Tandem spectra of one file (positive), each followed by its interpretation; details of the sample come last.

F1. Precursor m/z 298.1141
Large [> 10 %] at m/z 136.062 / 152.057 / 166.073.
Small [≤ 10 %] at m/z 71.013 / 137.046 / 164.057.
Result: Best ion formula, uncertain: C11H16N5O5+. RT 27 s.
Annotated peaks: 166.073: C6H8N5O+; 164.057: C6H6N5O+; 152.057: C5H6N5O+; 137.046: C5H5N4O+; 136.062: C5H6N5+; 71.013: C3H3O2+

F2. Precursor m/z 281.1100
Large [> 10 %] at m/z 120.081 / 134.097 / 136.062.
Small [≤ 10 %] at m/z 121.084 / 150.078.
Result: Best ion formula, uncertain: C11H18N2NaO5+. This ion alone may not settle the call. RT 29 s.
Annotated peaks: 134.097: C9H12N+; 120.081: C8H10N+

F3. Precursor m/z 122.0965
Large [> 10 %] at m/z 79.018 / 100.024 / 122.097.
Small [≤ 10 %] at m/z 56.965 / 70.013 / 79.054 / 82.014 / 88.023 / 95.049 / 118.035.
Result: Composition C8H12N+; not identified further. A better scan would help confirm this. RT 27 s.

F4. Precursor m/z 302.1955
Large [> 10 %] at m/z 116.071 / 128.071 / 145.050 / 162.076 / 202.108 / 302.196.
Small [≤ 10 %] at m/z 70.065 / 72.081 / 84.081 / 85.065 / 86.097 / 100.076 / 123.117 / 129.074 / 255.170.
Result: [M+H]+ of C15H27NO5; best candidate, uncertain: CC1(C)CC(O)CC(C)(C)N1CCOC(=O)CCC(=O)O. RT 27 s.
Ranked candidates for C15H27NO5 [M+H]+: CC1(C)CC(O)CC(C)(C)N1CCOC(=O)CCC(=O)O (0.69); not listed (0.31)
Annotated peaks: 302.196: C15H28NO5+ (precursor); 202.108: C9H16NO4+; 162.076: C6H12NO4+; 145.050: C6H9O4+; 128.071: C6H10NO2+; 123.117: C9H15+; 116.071: C5H10NO2+; 100.076: C5H10NO+; 86.097: C5H12N+; 85.065: C5H9O+; 84.081: C5H10N+; 72.081: C4H10N+; 70.065: C4H8N+

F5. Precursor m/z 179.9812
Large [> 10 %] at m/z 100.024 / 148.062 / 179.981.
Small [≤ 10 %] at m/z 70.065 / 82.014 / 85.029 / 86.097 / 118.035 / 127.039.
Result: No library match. Formula: undetermined. Neutral losses: SO3 to 100.024. RT 26 s.

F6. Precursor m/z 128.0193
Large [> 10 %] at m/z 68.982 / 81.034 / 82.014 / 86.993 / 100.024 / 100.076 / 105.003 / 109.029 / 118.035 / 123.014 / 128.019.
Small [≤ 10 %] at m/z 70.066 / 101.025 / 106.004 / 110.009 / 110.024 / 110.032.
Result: Reads as magnesium adduct ion (MgC3H6NO3+). RT 25 s.

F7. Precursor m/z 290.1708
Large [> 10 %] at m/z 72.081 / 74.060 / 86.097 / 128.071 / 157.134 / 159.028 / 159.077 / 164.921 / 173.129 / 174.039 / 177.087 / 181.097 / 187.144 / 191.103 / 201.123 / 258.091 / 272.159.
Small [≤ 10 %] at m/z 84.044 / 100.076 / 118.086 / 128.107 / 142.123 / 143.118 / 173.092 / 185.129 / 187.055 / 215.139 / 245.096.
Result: Best ion formula, uncertain: C12H24N3O5+. RT 25 s.
Ranked candidates for C12H23N3O5 [M+H]+: Leu-Gly-Thr, CC(C)CC(N)C(=O)NCC(=O)NC(C(=O)O)C(C)O (0.10); Leu-Ala-Ser, CC(C)CC(N)C(=O)NC(C)C(=O)NC(CO)C(=O)O (0.08); Thr-Ile-Gly, CCC(C)C(NC(=O)C(N)C(C)O)C(=O)NCC(=O)O (0.03); not listed (0.79)
Annotated peaks: 272.159: C12H22N3O4+ (loss of H2O); 215.139: C10H19N2O3+ (loss of C2H5NO2); 201.123: C9H17N2O3+ (loss of C3H7NO2); 191.103: C7H15N2O4+ (loss of C5H9NO); 187.144: C9H19N2O2+; 185.129: C9H17N2O2+; 181.097: C9H13N2O2+; 177.087: C6H13N2O4+; 174.039: C6H8NO5+; 173.129: C8H17N2O2+; 173.092: C7H13N2O3+; 159.077: C6H11N2O3+; 159.028: C4H5N3O4+•; 157.134: C8H17N2O+; 143.118: C7H15N2O+; 142.123: C8H16NO+; 128.107: C7H14NO+; 128.071: C6H10NO2+; 118.086: C5H12NO2+; 100.076: C5H10NO+; 86.097: C5H12N+; 84.044: C4H6NO+; 74.060: C3H8NO+; 72.081: C4H10N+

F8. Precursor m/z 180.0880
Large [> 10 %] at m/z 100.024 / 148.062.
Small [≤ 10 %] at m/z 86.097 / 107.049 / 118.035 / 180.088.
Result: Ion C7H10N5O+, likely [M+H]+ of C7H9N5O; structure open. RT 28 s.
Ranked candidates for C7H9N5O [M+H]+: mucronatine, COc1nc(N)c2ncnc-2n1C (0.14); 3-(methoxymethyl)-[1,2,4]triazolo[4,3-a]pyrazin-8-amine, COCc1nnc2c(N)nccn12 (0.04); not listed (0.82)
Annotated peaks: 180.088: C7H10N5O+ (precursor); 148.062: C6H6N5+ (loss of CH4O)

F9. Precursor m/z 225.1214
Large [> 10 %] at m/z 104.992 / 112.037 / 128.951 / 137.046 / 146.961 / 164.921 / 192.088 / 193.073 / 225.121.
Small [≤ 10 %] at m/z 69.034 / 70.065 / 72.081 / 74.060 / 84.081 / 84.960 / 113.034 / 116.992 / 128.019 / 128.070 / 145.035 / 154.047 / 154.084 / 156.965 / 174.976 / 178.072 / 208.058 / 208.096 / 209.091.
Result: Composition C9H18N2NaO3+; not identified further. This ion alone may not settle the call. RT 25 s.

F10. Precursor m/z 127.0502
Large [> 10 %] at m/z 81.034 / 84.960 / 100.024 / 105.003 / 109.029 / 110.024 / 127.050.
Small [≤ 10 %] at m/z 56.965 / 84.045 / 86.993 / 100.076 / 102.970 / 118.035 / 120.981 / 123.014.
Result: Ion C5H7N2O2+, likely [M+H]+ of C5H6N2O2; structure open. RT 29 s.

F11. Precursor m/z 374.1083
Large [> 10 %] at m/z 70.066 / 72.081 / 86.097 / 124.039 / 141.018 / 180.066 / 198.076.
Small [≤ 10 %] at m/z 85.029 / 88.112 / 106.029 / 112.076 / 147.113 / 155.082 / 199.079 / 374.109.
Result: Ion C15H20NO10+, likely [M+H]+ of C15H19NO10; structure open. Likely class: Organooxygen compounds. RT 30 s.
Ranked candidates for C15H19NO10 [M+H]+: O=C(OCC(O)COC1OC(C(=O)O)C(O)C(O)C1O)c1cccnc1 (in silico) (0.08); O=C(OCC(CO)OC1OC(C(=O)O)C(O)C(O)C1O)c1cccnc1 (in silico) (0.04); not listed (0.88)
Annotated peaks: 374.109: C15H20NO10+ (precursor); 198.076: C9H12NO4+; 180.066: C9H10NO3+; 141.018: C6H5O4+; 124.039: C6H6NO2+; 112.076: C6H10NO+; 106.029: C6H4NO+; 88.112: C5H14N+; 86.097: C5H12N+; 85.029: C4H5O2+; 72.081: C4H10N+; 70.066: C4H8N+

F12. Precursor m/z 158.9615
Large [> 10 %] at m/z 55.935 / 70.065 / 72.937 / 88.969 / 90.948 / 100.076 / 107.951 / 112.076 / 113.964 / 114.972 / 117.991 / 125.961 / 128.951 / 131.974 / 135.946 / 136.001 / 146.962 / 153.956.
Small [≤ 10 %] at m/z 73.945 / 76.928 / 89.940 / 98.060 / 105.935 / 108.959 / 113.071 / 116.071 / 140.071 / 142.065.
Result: Reads as inorganic or metal-containing ion. RT 32 s.

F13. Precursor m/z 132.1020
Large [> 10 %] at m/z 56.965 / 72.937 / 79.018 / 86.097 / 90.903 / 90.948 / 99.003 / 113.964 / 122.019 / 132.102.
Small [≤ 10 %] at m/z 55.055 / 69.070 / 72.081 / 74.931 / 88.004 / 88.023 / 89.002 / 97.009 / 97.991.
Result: Ion C6H14NO2+, likely [M+H]+ of C6H13NO2; structure open. Much of the strong signal is not assigned to this ion. RT 33 s.

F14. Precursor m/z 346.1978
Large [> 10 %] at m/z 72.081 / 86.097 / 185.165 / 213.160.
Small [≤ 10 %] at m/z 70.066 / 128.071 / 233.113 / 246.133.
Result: [M+H]+ of C15H27N3O6; a weak lead is Leu-Asp-Val, CC(C)CC(N)C(=O)NC(CC(=O)O)C(=O)NC(C(=O)O)C(C)C or something close to it. Likely class: Polypeptides. RT 33 s.
Annotated peaks: 246.133: C11H20NO5+; 233.113: C9H17N2O5+; 213.160: C11H21N2O2+; 185.165: C10H21N2O+; 128.071: C6H10NO2+; 86.097: C5H12N+; 72.081: C4H10N+; 70.066: C4H8N+

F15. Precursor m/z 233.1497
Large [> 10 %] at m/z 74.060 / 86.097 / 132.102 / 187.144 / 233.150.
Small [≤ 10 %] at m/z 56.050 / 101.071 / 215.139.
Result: Ion C10H21N2O4+, likely [M+H]+ of C10H20N2O4; structure open. Likely class: Carboxylic acids and derivatives. RT 33 s.
Ranked candidates for C10H20N2O4 [M+H]+: Threonylleucine, CC(C)CC(NC(=O)C(N)C(C)O)C(=O)O (0.30); Thr-Ile, CCC(C)C(NC(=O)C(N)C(C)O)C(=O)O (0.10); not listed (0.60)
Annotated peaks: 233.150: C10H21N2O4+ (precursor); 215.139: C10H19N2O3+ (loss of H2O); 187.144: C9H19N2O2+ (loss of CH2O2); 132.102: C6H14NO2+; 101.071: C4H9N2O+; 86.097: C5H12N+; 74.060: C3H8NO+; 56.050: C3H6N+

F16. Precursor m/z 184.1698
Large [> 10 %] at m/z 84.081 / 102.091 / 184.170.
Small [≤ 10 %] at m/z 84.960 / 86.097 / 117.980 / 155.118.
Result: Ion C11H22NO+, likely [M+H]+ of C11H21NO; structure open. RT 33 s.
Annotated peaks: 184.170: C11H22NO+ (precursor); 102.091: C5H12NO+ (loss of C6H10); 86.097: C5H12N+ (loss of C6H10O); 84.081: C5H10N+

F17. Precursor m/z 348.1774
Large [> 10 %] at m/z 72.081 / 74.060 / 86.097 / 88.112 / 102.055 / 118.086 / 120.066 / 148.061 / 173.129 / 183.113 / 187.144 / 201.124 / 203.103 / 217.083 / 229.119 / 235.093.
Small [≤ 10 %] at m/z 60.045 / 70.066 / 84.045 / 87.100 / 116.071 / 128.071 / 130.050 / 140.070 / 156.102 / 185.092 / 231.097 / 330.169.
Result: Ion C14H26N3O7+, likely [M+H]+ of C14H25N3O7; structure open. Likely class: Polypeptides. RT 31 s.
Ranked candidates for C14H25N3O7 [M+H]+: Leu-Ser-Glu, CC(C)CC(N)C(=O)NC(CO)C(=O)NC(CCC(=O)O)C(=O)O (0.17); not listed (0.83)
Annotated peaks: 235.093: C8H15N2O6+; 231.097: C9H15N2O5+; 229.119: C10H17N2O4+; 217.083: C8H13N2O5+; 203.103: C8H15N2O4+; 201.124: C9H17N2O3+; 187.144: C9H19N2O2+; 185.092: C8H13N2O3+; 183.113: C9H15N2O2+; 173.129: C8H17N2O2+; 156.102: C8H14NO2+; 148.061: C5H10NO4+; 140.070: C7H10NO2+; 130.050: C5H8NO3+; 128.071: C6H10NO2+; 120.066: C4H10NO3+; 118.086: C5H12NO2+; 116.071: C5H10NO2+; 102.055: C4H8NO2+; 88.112: C5H14N+; 86.097: C5H12N+; 84.045: C4H6NO+; 74.060: C3H8NO+; 72.081: C4H10N+; 70.066: C4H8N+; 60.045: C2H6NO+

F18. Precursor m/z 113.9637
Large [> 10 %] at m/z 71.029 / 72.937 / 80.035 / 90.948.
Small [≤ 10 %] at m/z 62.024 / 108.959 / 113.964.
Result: Reads as iron adduct ion (FeC2H4NO+). A better scan would help confirm this. RT 31 s.

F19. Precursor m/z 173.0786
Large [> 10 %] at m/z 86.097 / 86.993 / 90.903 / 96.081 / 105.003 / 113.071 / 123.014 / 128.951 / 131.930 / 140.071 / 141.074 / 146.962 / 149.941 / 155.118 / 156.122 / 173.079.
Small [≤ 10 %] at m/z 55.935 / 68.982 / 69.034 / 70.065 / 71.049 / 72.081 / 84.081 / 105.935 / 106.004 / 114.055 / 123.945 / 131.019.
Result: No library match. Formula: undetermined. By mass alone: 114.055 C5H8NO2+, 113.071 C5H9N2O+, 96.081 C6H10N+. RT 25 s.

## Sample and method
Source given for the study: environmental samples
Acquired on: Q Exactive
Preparation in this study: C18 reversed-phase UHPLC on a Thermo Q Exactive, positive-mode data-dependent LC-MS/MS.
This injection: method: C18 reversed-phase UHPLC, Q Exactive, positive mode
Dataset: EMP 500 Metabolomics
Tags: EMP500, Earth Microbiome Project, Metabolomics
